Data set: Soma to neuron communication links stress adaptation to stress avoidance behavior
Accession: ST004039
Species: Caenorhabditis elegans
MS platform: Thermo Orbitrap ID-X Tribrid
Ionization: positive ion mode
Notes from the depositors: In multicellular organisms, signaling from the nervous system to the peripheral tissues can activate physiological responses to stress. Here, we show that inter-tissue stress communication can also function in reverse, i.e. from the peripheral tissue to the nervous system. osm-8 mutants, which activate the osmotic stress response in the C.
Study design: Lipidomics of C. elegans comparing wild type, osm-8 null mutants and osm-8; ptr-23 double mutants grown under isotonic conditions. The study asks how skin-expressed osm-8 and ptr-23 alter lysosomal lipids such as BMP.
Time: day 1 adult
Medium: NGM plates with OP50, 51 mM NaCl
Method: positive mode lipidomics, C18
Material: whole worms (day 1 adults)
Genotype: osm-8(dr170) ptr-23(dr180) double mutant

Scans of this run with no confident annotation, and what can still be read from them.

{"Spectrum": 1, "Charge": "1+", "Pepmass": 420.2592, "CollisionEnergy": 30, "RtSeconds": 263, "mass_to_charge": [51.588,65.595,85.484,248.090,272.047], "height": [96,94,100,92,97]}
Best ion formula, uncertain: C20H38NO8+. A better scan would help confirm this. Much of the strong signal is not assigned to this ion.

{"Spectrum": 2, "Pepmass": 688.4551, "CollisionEnergy": 30, "RtSeconds": 263, "mass_to_charge": [89.060,102.092,123.117,184.073,184.170,202.108,216.122,688.452], "height": [4,4,6,100,4,6,3,8], "label": ["","","C9H15+","C5H15NO4P+","C11H22NO+","C9H16NO4+","","C36H67NO9P+ precursor"]}
Best ion formula, uncertain: C36H67NO9P+. The spectrum may be mixed.

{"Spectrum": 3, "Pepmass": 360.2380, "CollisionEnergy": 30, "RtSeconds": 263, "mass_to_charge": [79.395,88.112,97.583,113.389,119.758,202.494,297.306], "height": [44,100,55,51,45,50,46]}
Best ion formula, uncertain: C18H34NO6+. A better scan would help confirm this. Much of the strong signal is not assigned to this ion. The spectrum may be mixed.

{"Spectrum": 4, "Pepmass": 374.2174, "CollisionEnergy": 30, "RtSeconds": 263, "mass_to_charge": [58.899,88.112,107.131,123.117,169.086,196.845,260.000], "height": [51,100,45,50,55,44,45], "label": ["","C5H14N+","","C9H15+","C9H13O3+","",""]}
Best ion formula, uncertain: C18H32NO7+. A better scan would help confirm this. The spectrum may be mixed.

{"Spectrum": 5, "Charge": "1+", "Pepmass": 690.4707, "CollisionEnergy": 30, "RtSeconds": 263, "mass_to_charge": [134.138,184.073,184.093,185.077,231.836], "height": [3,100,6,6,3], "label": ["","C5H15NO4P+","","",""]}
Probably PS 30:0, C36H70NO10P, as [M+H-H2O]+.

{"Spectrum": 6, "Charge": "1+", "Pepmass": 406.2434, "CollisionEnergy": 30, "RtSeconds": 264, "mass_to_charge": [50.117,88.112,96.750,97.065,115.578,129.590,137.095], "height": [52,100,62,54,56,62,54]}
Best ion formula, uncertain: C19H36NO8+. A better scan would help confirm this. Much of the strong signal is not assigned to this ion.

{"Spectrum": 7, "Charge": "1+", "Pepmass": 896.5646, "CollisionEnergy": 30, "RtSeconds": 265, "mass_to_charge": [184.042,184.073,185.077,278.248,377.708,521.228,625.414,713.485,837.488], "height": [3,100,6,4,2,2,3,2,4], "label": ["","C5H15NO4P+","","","","","","",""]}
Likely formula C48H82NO12P ([M+H]+, ion C48H83NO12P+).
Possible structures for C48H82NO12P [M+H]+ (probability): CCC=CCC=CCC=CCC=CCCCCCCC(=O)OCC(COP(=O)([O-])OCC[N+](C)(C)C)OC(=O)CCCC=CCC1C(O)CC(O)OC1C=CC(O)CCCCC (0.10) | CCC=CCC=CCC=CCC=CCCCCCCC(=O)OC(COC(=O)CCCC=CCC1C(O)CC(O)OC1C=CC(O)CCCCC)COP(=O)([O-])OCC[N+](C)(C)C (0.04) | other (0.86)

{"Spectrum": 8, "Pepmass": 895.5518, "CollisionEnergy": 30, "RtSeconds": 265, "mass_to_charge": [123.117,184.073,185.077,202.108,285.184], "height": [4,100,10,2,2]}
Best ion formula, uncertain: C48H81NO12P+. The selected precursor is its M+1 isotope peak.

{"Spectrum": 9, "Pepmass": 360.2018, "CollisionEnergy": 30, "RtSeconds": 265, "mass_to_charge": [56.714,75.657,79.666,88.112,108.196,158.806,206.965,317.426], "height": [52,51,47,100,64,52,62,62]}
Best ion formula, uncertain: C17H30NO7+. Another ion of the same compound would help confirm this. Much of the strong signal is not assigned to this ion. The spectrum may be mixed.

{"Spectrum": 10, "Pepmass": 664.4548, "CollisionEnergy": 30, "RtSeconds": 265, "mass_to_charge": [81.070,84.081,98.945,100.011,102.092,123.117,155.188,159.065,163.077,184.073,184.169,202.108,216.123,231.996,284.184,285.183,325.724,360.165,367.261,413.024,485.288,495.274], "height": [9,19,6,5,8,36,6,10,5,100,6,24,27,7,10,13,7,22,8,7,10,8], "label": ["C6H9+","C5H10N+","","","C5H12NO+","C9H15+","","C7H11O4+","","C5H15NO4P+","C11H22NO+","","C10H18NO4+","","","C12H30O5P+","","","C18H40O5P+","","",""]}
Probably PS O-28:1, C34H66NO9P, as [M+H]+. A better scan would help confirm this. The spectrum may be mixed.

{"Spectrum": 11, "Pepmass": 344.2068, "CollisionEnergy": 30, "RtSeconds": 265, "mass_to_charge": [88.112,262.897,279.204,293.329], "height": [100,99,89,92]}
Best ion formula, uncertain: C17H30NO6+. Another ion of the same compound would help confirm this. Much of the strong signal is not assigned to this ion. The spectrum may be mixed.

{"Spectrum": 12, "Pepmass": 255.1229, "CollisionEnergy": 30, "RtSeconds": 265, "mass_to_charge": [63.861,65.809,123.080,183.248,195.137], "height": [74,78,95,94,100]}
Best ion formula, uncertain: C13H19O5+. Another ion of the same compound would help confirm this. Much of the strong signal is not assigned to this ion. The spectrum may be mixed.

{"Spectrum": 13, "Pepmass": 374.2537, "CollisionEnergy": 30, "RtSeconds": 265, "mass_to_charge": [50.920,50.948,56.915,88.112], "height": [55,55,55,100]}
Best ion formula, uncertain: C19H36NO6+. A better scan would help confirm this. Much of the strong signal is not assigned to this ion. The spectrum may be mixed.

{"Spectrum": 14, "Charge": "1+", "Pepmass": 874.5801, "CollisionEnergy": 30, "RtSeconds": 266, "mass_to_charge": [184.073,185.077,691.455,786.492,874.575], "height": [100,4,3,12,6], "label": ["C5H15NO4P+","","","C41H73NO11P+","C46H85NO12P+ precursor"]}
Tentatively CCCCCCCCC=CCCCCCCCC(=O)OCC(COP(=O)([O-])OCC[N+](C)(C)C)OC(=O)CCCCC(=O)CC1C(O)CC(O)C1C=CC(O)CCCCC or a related isomer (C46H84NO12P, [M+H]+).

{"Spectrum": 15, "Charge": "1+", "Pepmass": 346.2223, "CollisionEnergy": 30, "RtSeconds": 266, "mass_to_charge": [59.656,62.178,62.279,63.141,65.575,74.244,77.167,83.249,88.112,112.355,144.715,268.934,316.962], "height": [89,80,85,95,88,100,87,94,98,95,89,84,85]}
Ion formula C17H32NO6+; adduct and structure open. A better scan would help confirm this. Much of the strong signal is not assigned to this ion.

{"Spectrum": 16, "Pepmass": 404.2641, "CollisionEnergy": 30, "RtSeconds": 266, "mass_to_charge": [63.823,88.112,88.894], "height": [29,100,36], "label": ["","C5H14N+",""]}
Best ion formula, uncertain: C20H38NO7+. A better scan would help confirm this.

{"Spectrum": 17, "Charge": "1+", "Pepmass": 786.5278, "CollisionEnergy": 30, "RtSeconds": 266, "mass_to_charge": [86.096,184.073,185.077,786.520], "height": [3,100,3,2], "label": ["","C5H15NO4P+","","C42H77NO10P+ precursor"]}
Best ion formula, uncertain: C42H77NO10P+. Class: Glycerophospholipids.

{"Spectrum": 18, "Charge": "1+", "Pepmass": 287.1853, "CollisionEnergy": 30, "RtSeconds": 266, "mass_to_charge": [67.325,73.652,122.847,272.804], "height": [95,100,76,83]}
Ion formula C15H27O5+; adduct and structure open. Another ion of the same compound would help confirm this. Much of the strong signal is not assigned to this ion.

{"Spectrum": 19, "Charge": "1+", "Pepmass": 510.3915, "CollisionEnergy": 30, "RtSeconds": 266, "mass_to_charge": [59.060,74.913,88.862,104.107,123.079,184.074,323.299,510.389], "height": [5,6,5,100,5,17,6,20], "label": ["","","","C5H14NO+","","","","C26H57NO6P+ precursor"]}
A weak lead: LPC O-18:0, C26H56NO6P, [M+H]+.

{"Spectrum": 20, "Pepmass": 858.5851, "CollisionEnergy": 30, "RtSeconds": 266, "mass_to_charge": [125.000,184.073,185.077,675.462], "height": [3,100,3,2], "label": ["","C5H15NO4P+","",""]}
Best ion formula, uncertain: C46H85NO11P+. Class: Glycerophospholipids. The spectrum may be mixed.

{"Spectrum": 21, "Charge": "1+", "Pepmass": 274.1648, "CollisionEnergy": 30, "RtSeconds": 266, "mass_to_charge": [103.045,111.043,111.081,113.059,193.122,211.132,221.116,239.129,268.221], "height": [42,50,87,95,97,99,54,100,60], "label": ["","C6H7O2+","C7H11O+","C6H9O2+","C12H17O2+","C12H19O3+","C13H17O3+","",""]}
Likely formula C13H20O5 ([M+NH4]+, ion C13H24NO5+).

{"Spectrum": 22, "Charge": "1+", "Pepmass": 776.5433, "CollisionEnergy": 30, "RtSeconds": 266, "mass_to_charge": [86.096,184.043,184.073,185.076,593.416], "height": [4,2,100,3,2], "label": ["C5H12N+","","C5H15NO4P+","",""]}
A weak lead: PS 35:1, C41H78NO10P, [M+H]+.
